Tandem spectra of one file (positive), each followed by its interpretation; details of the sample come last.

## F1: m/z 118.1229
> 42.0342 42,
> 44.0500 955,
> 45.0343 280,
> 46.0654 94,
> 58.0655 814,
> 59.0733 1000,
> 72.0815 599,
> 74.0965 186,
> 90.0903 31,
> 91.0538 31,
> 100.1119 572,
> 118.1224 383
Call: Likely N,N-Diethylethanolamine, CCN(CC)CCO (C6H15NO, [M+H]+). Retention time: 27.1 min.
Fragment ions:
m/z 118.1224 precursor
m/z 100.1119 C6H14N+ (H2O lost)
m/z 74.0965 C4H12N+ (C2H4O lost)
m/z 72.0815 C4H10N+ (C2H6O lost)
m/z 58.0655 C3H8N+ (C3H8O lost)
m/z 46.0654 C2H8N+ (C4H8O lost)
m/z 45.0343 C2H5O+ (C4H11N lost)
m/z 44.0500 C2H6N+ (C4H10O lost)
m/z 42.0342 C2H4N+ (C4H12O lost)
Ranked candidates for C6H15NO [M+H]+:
N,N-Diethylethanolamine, CCN(CC)CCO, p=0.80
not listed, p=0.20

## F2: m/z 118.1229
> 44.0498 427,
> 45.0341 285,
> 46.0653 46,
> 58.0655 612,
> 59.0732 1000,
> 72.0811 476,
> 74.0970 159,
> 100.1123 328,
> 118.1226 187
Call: Likely N,N-Diethylethanolamine, CCN(CC)CCO (C6H15NO, [M+H]+). Likely class: Organonitrogen compounds. Retention time: 28.1 min.
Fragment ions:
m/z 118.1226 precursor
m/z 100.1123 C6H14N+ (H2O lost)
m/z 74.0970 C4H12N+ (C2H4O lost)
m/z 72.0811 C4H10N+ (C2H6O lost)
m/z 58.0655 C3H8N+ (C3H8O lost)
m/z 46.0653 C2H8N+ (C4H8O lost)
m/z 45.0341 C2H5O+ (C4H11N lost)
m/z 44.0498 C2H6N+ (C4H10O lost)
Ranked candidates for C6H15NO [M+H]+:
N,N-Diethylethanolamine, CCN(CC)CCO, p=0.80
not listed, p=0.20

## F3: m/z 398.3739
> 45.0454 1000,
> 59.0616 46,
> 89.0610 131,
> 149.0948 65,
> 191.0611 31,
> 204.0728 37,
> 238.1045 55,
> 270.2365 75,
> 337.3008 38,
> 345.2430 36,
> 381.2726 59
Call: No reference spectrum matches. Candidate ion formulas, none certain: C23H48N3O2+ 0.21. Retention time: 27.3 min.

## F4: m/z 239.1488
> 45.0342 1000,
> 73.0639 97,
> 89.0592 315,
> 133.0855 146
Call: [M+H]+ of C10H22O6; probably pentaethylene glycol, OCCOCCOCCOCCOCCO or a near isomer. Retention time: 28.0 min.
Fragment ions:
m/z 133.0855 C6H13O3+
m/z 89.0592 C4H9O2+
m/z 73.0639 C4H9O+
m/z 45.0342 C2H5O+
Ranked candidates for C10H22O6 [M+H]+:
pentaethylene glycol, OCCOCCOCCOCCOCCO, p=0.38
not listed, p=0.62

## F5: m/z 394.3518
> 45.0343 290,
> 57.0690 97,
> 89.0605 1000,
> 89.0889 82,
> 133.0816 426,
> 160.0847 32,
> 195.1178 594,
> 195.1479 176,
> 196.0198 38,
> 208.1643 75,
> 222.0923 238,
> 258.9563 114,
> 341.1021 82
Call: The ion is C21H48NO5+. A better scan would help confirm this. Retention time: 27.2 min.

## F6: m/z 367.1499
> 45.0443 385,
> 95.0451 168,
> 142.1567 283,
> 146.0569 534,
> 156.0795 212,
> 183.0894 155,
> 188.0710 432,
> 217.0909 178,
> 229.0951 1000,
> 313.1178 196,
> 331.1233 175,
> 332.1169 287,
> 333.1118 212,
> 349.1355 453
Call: Ion formula probably C17H23N2O7+. Retention time: 27.1 min.
Fragment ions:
m/z 313.1178 C17H17N2O4+ (3 H2O lost)
m/z 229.0951 C10H15NO5+•
m/z 188.0710 C11H10NO2+
m/z 183.0894 C9H13NO3+•
Ranked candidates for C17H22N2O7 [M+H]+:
N-(1-Deoxy-1-fructosyl)tryptophan, O=C(O)C(Cc1c[nH]c2ccccc12)NCC1(O)OC(CO)C(O)C1O, p=0.20
Cc1cc(C)c2c(CC(=O)NC3C(O)OC(CO)C(O)C3O)noc2c1, p=0.12
O=C(O)C(Cc1c[nH]c2ccccc12)NCC(=O)C(O)C(O)C(O)CO, p=0.10
Cc1cc2onc(CC(=O)NC3C(O)OC(CO)C(O)C3O)c2cc1C, p=0.05
Cc1cc(C)c2onc(CC(=O)NC3C(O)OC(CO)C(O)C3O)c2c1, p=0.03
not listed, p=0.50

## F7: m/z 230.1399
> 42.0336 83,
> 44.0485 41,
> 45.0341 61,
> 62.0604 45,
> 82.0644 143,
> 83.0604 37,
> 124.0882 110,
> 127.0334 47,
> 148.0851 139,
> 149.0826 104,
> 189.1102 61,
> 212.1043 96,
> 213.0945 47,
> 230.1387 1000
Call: The ion is C12H16N5+. A better scan would help confirm this. Retention time: 27.5 min.

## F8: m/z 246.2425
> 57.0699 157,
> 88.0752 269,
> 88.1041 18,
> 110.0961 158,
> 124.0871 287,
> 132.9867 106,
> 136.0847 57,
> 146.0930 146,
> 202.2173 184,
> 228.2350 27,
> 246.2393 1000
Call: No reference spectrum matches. No confident formula. Small ions: 88.0752 C4H10NO+, 57.0699 C4H9+. Retention time: 27.2 min.

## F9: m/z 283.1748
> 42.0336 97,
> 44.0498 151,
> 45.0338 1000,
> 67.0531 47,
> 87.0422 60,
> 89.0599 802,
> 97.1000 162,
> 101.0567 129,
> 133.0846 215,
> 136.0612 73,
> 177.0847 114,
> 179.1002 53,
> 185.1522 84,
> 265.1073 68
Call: Tentatively Hexaethylene glycol, OCCOCCOCCOCCOCCOCCO (C12H26O7, [M+H]+). Another ion of the same compound would help confirm this. Retention time: 27.0 min.
Fragment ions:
m/z 89.0599 C4H9O2+
m/z 45.0338 C2H5O+

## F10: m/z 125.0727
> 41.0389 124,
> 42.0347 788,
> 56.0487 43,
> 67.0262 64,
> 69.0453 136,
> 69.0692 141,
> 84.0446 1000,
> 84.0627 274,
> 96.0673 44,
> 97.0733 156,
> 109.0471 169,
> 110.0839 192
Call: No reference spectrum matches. No confident formula. Small ions: 84.0446 C4H6NO+, 69.0453 C3H5N2+, 41.0389 C3H5+. Possible markers: 84.0446 (glutamate or glutamine fragment). Retention time: 27.8 min.

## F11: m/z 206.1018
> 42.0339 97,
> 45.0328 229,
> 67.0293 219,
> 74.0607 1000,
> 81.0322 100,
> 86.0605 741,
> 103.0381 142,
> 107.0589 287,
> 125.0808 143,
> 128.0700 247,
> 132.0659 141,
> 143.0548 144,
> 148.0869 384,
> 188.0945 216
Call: Ion formula probably C8H16NO5+. Retention time: 28.2 min.
Fragment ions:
m/z 132.0659 C5H10NO3+ (C3H6O2 lost)
m/z 128.0700 C6H10NO2+ (C2H6O3 lost)
m/z 103.0381 C4H7O3+
m/z 86.0605 C4H8NO+
m/z 74.0607 C3H8NO+
m/z 45.0328 C2H5O+
m/z 42.0339 C2H4N+
Ranked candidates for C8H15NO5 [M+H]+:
4-acetamido-4,6-dideoxy-galactose, CC(=O)NC1C(C)OC(O)C(O)C1O, p=0.10
CN1C(CO)C(O)C(O)C1C(=O)CO (in silico), p=0.05
CC(=O)N(C)C1OCC(O)C(O)C1O, p=0.03
not listed, p=0.82

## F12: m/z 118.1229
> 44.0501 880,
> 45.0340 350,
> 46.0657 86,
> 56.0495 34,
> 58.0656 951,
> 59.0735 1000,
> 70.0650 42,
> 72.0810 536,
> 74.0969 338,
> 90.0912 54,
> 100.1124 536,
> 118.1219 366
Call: Likely N,N-Diethylethanolamine, CCN(CC)CCO (C6H15NO, [M+H]+). Retention time: 27.6 min.
Fragment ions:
m/z 118.1219 precursor
m/z 100.1124 C6H14N+ (H2O lost)
m/z 90.0912 C4H12NO+ (C2H4 lost)
m/z 74.0969 C4H12N+ (C2H4O lost)
m/z 72.0810 C4H10N+ (C2H6O lost)
m/z 70.0650 C4H8N+ (C2H8O lost)
m/z 58.0656 C3H8N+ (C3H8O lost)
m/z 46.0657 C2H8N+ (C4H8O lost)
m/z 45.0340 C2H5O+ (C4H11N lost)
m/z 44.0501 C2H6N+ (C4H10O lost)
Ranked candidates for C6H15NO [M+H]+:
N,N-Diethylethanolamine, CCN(CC)CCO, p=0.80
not listed, p=0.20

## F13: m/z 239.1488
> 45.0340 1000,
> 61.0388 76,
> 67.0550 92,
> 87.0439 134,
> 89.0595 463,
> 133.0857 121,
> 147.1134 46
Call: [M+H]+ of C10H22O6; probably pentaethylene glycol, OCCOCCOCCOCCOCCO or a near isomer. Likely class: Organooxygen compounds. Retention time: 27.4 min.
Fragment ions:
m/z 133.0857 C6H13O3+
m/z 89.0595 C4H9O2+
m/z 87.0439 C4H7O2+
m/z 67.0550 C5H7+
m/z 45.0340 C2H5O+
Ranked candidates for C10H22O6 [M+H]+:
pentaethylene glycol, OCCOCCOCCOCCOCCO, p=0.37
not listed, p=0.63

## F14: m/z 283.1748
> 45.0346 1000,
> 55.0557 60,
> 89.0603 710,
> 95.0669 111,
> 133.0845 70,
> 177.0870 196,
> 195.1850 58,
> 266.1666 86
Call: The ion is C12H27O7+. A better scan would help confirm this. Retention time: 28.1 min.

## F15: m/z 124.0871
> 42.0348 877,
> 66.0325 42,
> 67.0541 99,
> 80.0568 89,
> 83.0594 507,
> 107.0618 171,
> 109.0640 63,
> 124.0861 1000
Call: The ion is C6H10N3+. A better scan would help confirm this. Retention time: 27.8 min.

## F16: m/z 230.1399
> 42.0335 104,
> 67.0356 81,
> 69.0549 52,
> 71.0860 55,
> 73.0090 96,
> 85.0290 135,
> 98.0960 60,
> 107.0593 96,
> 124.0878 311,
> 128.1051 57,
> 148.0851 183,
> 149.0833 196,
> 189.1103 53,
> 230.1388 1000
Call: The ion is C12H16N5+. A better scan would help confirm this. Retention time: 26.9 min.

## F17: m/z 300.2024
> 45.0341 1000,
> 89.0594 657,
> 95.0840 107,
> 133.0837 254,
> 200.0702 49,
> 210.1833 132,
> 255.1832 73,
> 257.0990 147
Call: Likely Hexaethylene glycol, OCCOCCOCCOCCOCCOCCO (C12H26O7, [M+NH4]+). Retention time: 27.1 min.
Fragment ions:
m/z 89.0594 C4H9O2+ (*CCOCCO)
m/z 45.0341 C2H5O+
Ranked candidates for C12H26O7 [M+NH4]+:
Hexaethylene glycol, OCCOCCOCCOCCOCCOCCO, p=0.89
not listed, p=0.11

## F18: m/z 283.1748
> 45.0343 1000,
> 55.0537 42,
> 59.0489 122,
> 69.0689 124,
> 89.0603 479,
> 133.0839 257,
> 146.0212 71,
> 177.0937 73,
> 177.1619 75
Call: Tentatively Hexaethylene glycol, OCCOCCOCCOCCOCCOCCO (C12H26O7, [M+H]+). Retention time: 27.6 min.
Fragment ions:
m/z 89.0603 C4H9O2+
m/z 69.0689 C5H9+
m/z 59.0489 C3H7O+
m/z 55.0537 C4H7+
m/z 45.0343 C2H5O+
Ranked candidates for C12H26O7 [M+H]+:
Hexaethylene glycol, OCCOCCOCCOCCOCCOCCO, p=0.67
not listed, p=0.33

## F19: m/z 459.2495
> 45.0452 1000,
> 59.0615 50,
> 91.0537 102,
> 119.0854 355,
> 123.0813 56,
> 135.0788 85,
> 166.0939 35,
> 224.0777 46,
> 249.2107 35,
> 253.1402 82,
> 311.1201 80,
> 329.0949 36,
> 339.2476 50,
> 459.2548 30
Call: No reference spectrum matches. No confident formula. Small ions: 119.0854 C9H11+, 91.0537 C7H7+. Retention time: 28.0 min.

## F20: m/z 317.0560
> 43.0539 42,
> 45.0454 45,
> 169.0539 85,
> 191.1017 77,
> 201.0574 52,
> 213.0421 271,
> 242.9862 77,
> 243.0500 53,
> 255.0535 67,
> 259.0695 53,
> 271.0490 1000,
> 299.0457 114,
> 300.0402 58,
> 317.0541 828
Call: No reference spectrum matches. No confident formula. Neutral losses: H2O to 299.0457, CH2O2 to 271.0490. Retention time: 27.9 min.

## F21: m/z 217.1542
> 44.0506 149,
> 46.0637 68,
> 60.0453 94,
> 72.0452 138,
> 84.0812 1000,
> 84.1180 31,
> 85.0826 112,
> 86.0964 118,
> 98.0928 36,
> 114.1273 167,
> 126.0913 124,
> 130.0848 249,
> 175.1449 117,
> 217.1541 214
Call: Likely formula C10H20N2O3 ([M+H]+, ion C10H21N2O3+). A better scan would help confirm this. Retention time: 28.0 min.
Fragment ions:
m/z 217.1541 precursor
m/z 126.0913 C7H12NO+ (C3H9NO2 lost)
m/z 114.1273 C7H16N+
m/z 86.0964 C5H12N+
m/z 84.0812 C5H10N+
m/z 72.0452 C3H6NO+

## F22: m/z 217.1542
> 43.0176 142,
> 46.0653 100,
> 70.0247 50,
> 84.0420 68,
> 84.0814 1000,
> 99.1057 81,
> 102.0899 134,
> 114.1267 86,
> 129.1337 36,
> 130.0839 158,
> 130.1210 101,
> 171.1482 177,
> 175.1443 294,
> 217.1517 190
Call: Tentatively N2-acetyl,N6,N6-dimethyllysine, CC(=O)NC(CCCCN(C)C)C(=O)O (C10H20N2O3, [M+H]+). Retention time: 27.4 min.
Fragment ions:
m/z 175.1443 C8H19N2O2+ (C2H2O lost)
m/z 171.1482 C9H19N2O+ (CH2O2 lost)
m/z 114.1267 C7H16N+
m/z 84.0814 C5H10N+
m/z 46.0653 C2H8N+
m/z 43.0176 C2H3O+
Ranked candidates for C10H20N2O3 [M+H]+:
N2-acetyl,N6,N6-dimethyllysine, CC(=O)NC(CCCCN(C)C)C(=O)O, p=0.70
not listed, p=0.30

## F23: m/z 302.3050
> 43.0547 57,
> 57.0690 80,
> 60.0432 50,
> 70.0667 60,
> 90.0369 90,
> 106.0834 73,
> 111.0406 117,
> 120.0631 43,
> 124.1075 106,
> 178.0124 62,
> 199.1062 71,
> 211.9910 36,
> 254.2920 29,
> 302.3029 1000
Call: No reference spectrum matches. No confident formula. Small ions: 57.0690 C4H9+, 43.0547 C3H7+. Retention time: 27.7 min.

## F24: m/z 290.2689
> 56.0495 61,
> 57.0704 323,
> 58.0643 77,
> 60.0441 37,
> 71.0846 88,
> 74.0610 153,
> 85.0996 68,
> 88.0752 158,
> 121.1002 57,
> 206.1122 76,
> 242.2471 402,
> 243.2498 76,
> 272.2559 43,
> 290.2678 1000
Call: [M+H]+ of C16H35NO3; a weak lead is N,N-bis(2-hydroxyethyl)dodecan-1-amine oxide, CCCCCCCCCCCC[N+]([O-])(CCO)CCO or something close to it. Retention time: 27.4 min.
Fragment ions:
m/z 290.2678 precursor
m/z 242.2471 C15H32NO+ (CH4O2 lost)
m/z 121.1002 C9H13+
m/z 88.0752 C4H10NO+
m/z 71.0846 C5H11+
m/z 60.0441 C2H6NO+
m/z 58.0643 C3H8N+
m/z 57.0704 C4H9+
m/z 56.0495 C3H6N+
Ranked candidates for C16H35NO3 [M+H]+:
N,N-bis(2-hydroxyethyl)dodecan-1-amine oxide, CCCCCCCCCCCC[N+]([O-])(CCO)CCO, p=0.30
not listed, p=0.70

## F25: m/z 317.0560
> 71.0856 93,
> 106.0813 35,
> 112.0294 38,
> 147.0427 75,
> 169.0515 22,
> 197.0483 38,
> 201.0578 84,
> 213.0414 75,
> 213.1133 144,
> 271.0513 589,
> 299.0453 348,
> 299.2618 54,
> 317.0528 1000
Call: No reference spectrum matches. Candidate ion formulas, none certain: C12H15Cl2N4O2+ 0.35. Neutral losses: H2O to 299.0453, CH2O2 to 271.0513. Small ions: 71.0856 C5H11+. Retention time: 27.3 min.

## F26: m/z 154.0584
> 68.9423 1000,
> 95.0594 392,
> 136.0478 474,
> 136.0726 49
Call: The ion is C4H9N3NaO2+. Another ion of the same compound would help confirm this. Much of the strong signal is not assigned to this ion. Retention time: 28.1 min.

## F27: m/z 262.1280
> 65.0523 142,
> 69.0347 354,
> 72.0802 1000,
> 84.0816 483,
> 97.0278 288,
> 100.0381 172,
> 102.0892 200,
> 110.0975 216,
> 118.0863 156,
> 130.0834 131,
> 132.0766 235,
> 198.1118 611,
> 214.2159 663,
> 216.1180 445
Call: Likely formula C11H19NO6 ([M+H]+, ion C11H20NO6+). Retention time: 28.2 min.

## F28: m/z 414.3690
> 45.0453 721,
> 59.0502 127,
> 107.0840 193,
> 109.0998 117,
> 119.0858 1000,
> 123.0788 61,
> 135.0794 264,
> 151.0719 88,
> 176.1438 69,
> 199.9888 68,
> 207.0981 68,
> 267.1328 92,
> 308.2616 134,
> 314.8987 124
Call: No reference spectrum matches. Candidate ion formulas, none certain: C23H48N3O3+ 0.27. Small ions: 119.0858 C9H11+. Retention time: 27.3 min.

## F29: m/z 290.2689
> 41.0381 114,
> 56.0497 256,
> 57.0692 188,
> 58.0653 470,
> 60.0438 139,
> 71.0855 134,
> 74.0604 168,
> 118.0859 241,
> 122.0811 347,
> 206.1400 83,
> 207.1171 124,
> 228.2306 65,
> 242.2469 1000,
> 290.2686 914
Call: [M+H]+ of C16H35NO3; a weak lead is N,N-bis(2-hydroxyethyl)dodecan-1-amine oxide, CCCCCCCCCCCC[N+]([O-])(CCO)CCO or something close to it. Likely class: Organonitrogen compounds. Retention time: 27.9 min.
Fragment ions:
m/z 290.2686 precursor
m/z 242.2469 C15H32NO+ (CH4O2 lost)
m/z 228.2306 C14H30NO+ (C2H6O2 lost)
m/z 122.0811 C4H12NO3+
m/z 118.0859 C5H12NO2+
m/z 74.0604 C3H8NO+
m/z 71.0855 C5H11+
m/z 60.0438 C2H6NO+
m/z 58.0653 C3H8N+
m/z 57.0692 C4H9+
m/z 56.0497 C3H6N+
m/z 41.0381 C3H5+
Ranked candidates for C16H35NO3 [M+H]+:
N,N-bis(2-hydroxyethyl)dodecan-1-amine oxide, CCCCCCCCCCCC[N+]([O-])(CCO)CCO, p=0.30
not listed, p=0.70

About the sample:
Source: Homo sapiens
Mass spectrometer: 6545 Q-TOF LC/MS
Study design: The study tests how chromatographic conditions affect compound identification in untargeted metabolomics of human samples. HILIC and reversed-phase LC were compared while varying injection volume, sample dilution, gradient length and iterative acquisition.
Dose: 8 uL injection
Dataset: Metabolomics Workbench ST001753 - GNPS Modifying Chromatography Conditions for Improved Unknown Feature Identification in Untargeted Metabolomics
Keywords: GNPS
